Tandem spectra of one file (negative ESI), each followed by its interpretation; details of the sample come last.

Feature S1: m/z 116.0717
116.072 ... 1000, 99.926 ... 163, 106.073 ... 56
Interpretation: Ion formula probably C5H10NO2-. This scan alone may not settle the call. RT 8.2 min. CE 30.

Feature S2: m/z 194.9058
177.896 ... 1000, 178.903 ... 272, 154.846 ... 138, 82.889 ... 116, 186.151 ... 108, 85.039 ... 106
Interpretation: Likely inorganic or metal-containing ion. RT 8.1 min. CE 40.

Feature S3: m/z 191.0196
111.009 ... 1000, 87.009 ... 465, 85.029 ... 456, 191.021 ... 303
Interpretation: [M-H]- of C6H8O7; probably Citric acid, O=C(O)CC(O)(CC(=O)O)C(=O)O or a near isomer. Class: Carboxylic acids and derivatives. RT 8.2 min. CE 30.
Fragment ions: m/z 191.021 C6H7O7- (precursor); m/z 111.009 C5H3O3- (loss of CH4O4); m/z 87.009 C3H3O3-; m/z 85.029 C4H5O2-
Possible structures for C6H8O7 [M-H]- (probability): Citric acid, O=C(O)CC(O)(CC(=O)O)C(=O)O (0.49); other (0.51)

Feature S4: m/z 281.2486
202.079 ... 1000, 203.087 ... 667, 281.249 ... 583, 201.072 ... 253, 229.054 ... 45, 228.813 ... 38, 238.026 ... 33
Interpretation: Composition C18H33O2-; not identified further. Much of the strong signal is not assigned to this ion. RT 8.1 min. CE 40.

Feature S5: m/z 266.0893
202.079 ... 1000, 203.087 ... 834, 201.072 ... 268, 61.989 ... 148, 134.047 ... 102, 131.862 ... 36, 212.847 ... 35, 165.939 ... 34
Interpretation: Ion formula probably C10H12N5O4-. Much of the strong signal is not assigned to this ion. RT 8.1 min. CE 50.

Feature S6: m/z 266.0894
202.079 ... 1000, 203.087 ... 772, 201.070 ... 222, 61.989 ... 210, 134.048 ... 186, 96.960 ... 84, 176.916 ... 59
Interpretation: Ion formula probably C10H12N5O4-. Much of the strong signal is not assigned to this ion. The spectrum may be mixed. RT 8.2 min. CE 50.

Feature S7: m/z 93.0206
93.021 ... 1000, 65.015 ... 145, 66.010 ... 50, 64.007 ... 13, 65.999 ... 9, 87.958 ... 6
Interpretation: Likely formula C3H2N4 ([M-H]-, ion C3HN4-). RT 8.2 min. CE 40.

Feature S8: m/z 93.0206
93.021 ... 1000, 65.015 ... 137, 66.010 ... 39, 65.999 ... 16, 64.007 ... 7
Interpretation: Likely formula C3H2N4 ([M-H]-, ion C3HN4-). RT 8.3 min. CE 40.

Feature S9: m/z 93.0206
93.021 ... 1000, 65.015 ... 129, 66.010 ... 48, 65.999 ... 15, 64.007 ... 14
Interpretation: Likely formula C3H2N4 ([M-H]-, ion C3HN4-). The spectrum may be mixed. RT 8.4 min. CE 40.

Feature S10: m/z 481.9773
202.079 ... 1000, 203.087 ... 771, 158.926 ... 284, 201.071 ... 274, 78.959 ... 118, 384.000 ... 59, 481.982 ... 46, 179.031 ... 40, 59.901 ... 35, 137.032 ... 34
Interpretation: Composition C9H15N3O14P3-; not identified further. Much of the strong signal is not assigned to this ion. RT 8.1 min. CE 40.

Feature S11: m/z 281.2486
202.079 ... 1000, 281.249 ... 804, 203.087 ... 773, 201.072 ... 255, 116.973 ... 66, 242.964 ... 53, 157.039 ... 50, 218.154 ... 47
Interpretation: Composition C18H33O2-; not identified further. Much of the strong signal is not assigned to this ion. RT 8.2 min. CE 40.

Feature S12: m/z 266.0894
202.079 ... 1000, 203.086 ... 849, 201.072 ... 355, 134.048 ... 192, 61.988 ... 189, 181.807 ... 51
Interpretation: By mass alone: 134.048 C5H4N5-. The spectrum may be mixed. RT 8.3 min. CE 50.

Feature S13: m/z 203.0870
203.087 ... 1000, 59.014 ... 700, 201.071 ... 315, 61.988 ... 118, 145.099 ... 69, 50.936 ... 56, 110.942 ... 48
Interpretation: By mass alone: 145.099 C6H13N2O2-, 59.014 C2H3O2-. The spectrum may be mixed. RT 8.2 min. CE 40.

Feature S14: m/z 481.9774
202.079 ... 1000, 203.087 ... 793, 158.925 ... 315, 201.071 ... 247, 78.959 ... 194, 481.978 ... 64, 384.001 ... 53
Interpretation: Composition C9H15N3O14P3-; not identified further. Much of the strong signal is not assigned to this ion. RT 8.2 min. CE 40.

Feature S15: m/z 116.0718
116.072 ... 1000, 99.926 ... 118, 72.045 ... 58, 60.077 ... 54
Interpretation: Likely formula C5H11NO2 ([M-H]-, ion C5H10NO2-). RT 8.1 min. CE 30.

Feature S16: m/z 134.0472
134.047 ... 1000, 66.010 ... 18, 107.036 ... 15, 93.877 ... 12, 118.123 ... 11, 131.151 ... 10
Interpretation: Composition C5H4N5-; not identified further. RT 8.1 min. CE 10.

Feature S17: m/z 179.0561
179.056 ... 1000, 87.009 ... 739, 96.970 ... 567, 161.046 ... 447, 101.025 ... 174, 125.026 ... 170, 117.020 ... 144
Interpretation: [M-H]- of C6H12O6; probably myo-Inositol, OC1C(O)C(O)C(O)C(O)C1O or a near isomer. RT 8.2 min. CE 30.
Fragment ions: m/z 179.056 C6H11O6- (precursor); m/z 161.046 C6H9O5- (loss of H2O); m/z 117.020 C4H5O4- (loss of C2H6O2); m/z 101.025 C4H5O3- (loss of C2H6O3); m/z 87.009 C3H3O3- (loss of C3H8O3)
Possible structures for C6H12O6 [M-H]- (probability): myo-Inositol, OC1C(O)C(O)C(O)C(O)C1O (0.78); other (0.22)

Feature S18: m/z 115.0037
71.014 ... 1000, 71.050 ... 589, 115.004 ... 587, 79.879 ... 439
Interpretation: Composition C4H3O4-; not identified further. The spectrum may be mixed. RT 8.3 min. CE 10.

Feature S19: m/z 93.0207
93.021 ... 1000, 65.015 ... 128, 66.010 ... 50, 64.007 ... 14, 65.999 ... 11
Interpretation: Likely formula C3H2N4 ([M-H]-, ion C3HN4-). RT 8.1 min. CE 40.

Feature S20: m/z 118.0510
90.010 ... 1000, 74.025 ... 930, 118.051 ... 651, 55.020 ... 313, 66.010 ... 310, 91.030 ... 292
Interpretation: Composition C4H8NO3-; not identified further. The spectrum may be mixed. RT 8.2 min. CE 25.

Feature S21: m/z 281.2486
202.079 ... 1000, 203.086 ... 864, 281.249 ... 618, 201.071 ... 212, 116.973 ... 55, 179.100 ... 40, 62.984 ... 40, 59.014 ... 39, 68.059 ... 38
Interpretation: Composition C18H33O2-; not identified further. Much of the strong signal is not assigned to this ion. RT 8.3 min. CE 40.

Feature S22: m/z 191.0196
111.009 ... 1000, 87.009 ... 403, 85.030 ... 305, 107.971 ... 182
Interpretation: [M-H]- of C6H8O7; probably Citric acid, O=C(O)CC(O)(CC(=O)O)C(=O)O or a near isomer. Class: Carboxylic acids and derivatives. RT 8.1 min. CE 30.
Fragment ions: m/z 111.009 C5H3O3- (loss of CH4O4); m/z 87.009 C3H3O3-; m/z 85.030 C4H5O2-
Possible structures for C6H8O7 [M-H]- (probability): Citric acid, O=C(O)CC(O)(CC(=O)O)C(=O)O (0.49); other (0.51)

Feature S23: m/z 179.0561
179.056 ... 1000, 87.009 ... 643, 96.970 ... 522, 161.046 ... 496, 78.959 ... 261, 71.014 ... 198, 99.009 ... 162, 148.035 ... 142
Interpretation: [M-H]- of C6H12O6; probably myo-Inositol, OC1C(O)C(O)C(O)C(O)C1O or a near isomer. Class: Organooxygen compounds. RT 8.1 min. CE 30.
Fragment ions: m/z 179.056 C6H11O6- (precursor); m/z 161.046 C6H9O5- (loss of H2O); m/z 99.009 C4H3O3- (loss of C2H8O3); m/z 87.009 C3H3O3- (loss of C3H8O3); m/z 71.014 C3H3O2-
Possible structures for C6H12O6 [M-H]- (probability): myo-Inositol, OC1C(O)C(O)C(O)C(O)C1O (0.79); other (0.21)

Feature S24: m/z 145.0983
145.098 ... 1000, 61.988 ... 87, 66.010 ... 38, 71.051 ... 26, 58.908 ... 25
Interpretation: Ion formula probably C6H13N2O2-. RT 8.2 min. CE 30.

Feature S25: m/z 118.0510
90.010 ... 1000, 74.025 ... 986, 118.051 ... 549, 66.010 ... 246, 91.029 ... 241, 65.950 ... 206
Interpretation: Composition C4H8NO3-; not identified further. The spectrum may be mixed. RT 8.1 min. CE 25.

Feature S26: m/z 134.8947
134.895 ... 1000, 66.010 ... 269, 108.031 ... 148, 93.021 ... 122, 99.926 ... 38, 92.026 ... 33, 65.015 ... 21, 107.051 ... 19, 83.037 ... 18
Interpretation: Unknown. RT 8.4 min. CE 40.

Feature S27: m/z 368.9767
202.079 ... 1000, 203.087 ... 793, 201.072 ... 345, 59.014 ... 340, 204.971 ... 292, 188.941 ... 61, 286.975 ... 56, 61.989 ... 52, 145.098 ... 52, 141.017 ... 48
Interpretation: By mass alone: 145.098 C6H13N2O2-, 59.014 C2H3O2-. RT 8.1 min. CE 40.

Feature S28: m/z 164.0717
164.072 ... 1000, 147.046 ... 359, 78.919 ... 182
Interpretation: Ion formula probably C9H10NO2-. This scan alone may not settle the call. RT 8.4 min. CE 10.
Fragment ions: m/z 164.072 C9H10NO2- (precursor); m/z 147.046 C9H7O2- (loss of NH3)

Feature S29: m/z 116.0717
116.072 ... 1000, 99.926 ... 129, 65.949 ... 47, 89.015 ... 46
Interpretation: Ion formula probably C5H10NO2-. RT 8.3 min. CE 30.

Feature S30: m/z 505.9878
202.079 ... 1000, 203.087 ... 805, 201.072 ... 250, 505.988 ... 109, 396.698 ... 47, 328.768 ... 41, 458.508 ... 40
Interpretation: Probably not a sample metabolite as such: copper adduct ion, CuC13H18N3O12Cl-. RT 8.1 min. CE 10.

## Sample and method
MS platform: Thermo Orbitrap Exploris 120
Run type: pooled QC
Run details: material: Tumor cells; chromatography: HILIC; Atlantis Premier BEH Z-HILIC Column (2.1 × 100 mm, 1.7 μm)
Title: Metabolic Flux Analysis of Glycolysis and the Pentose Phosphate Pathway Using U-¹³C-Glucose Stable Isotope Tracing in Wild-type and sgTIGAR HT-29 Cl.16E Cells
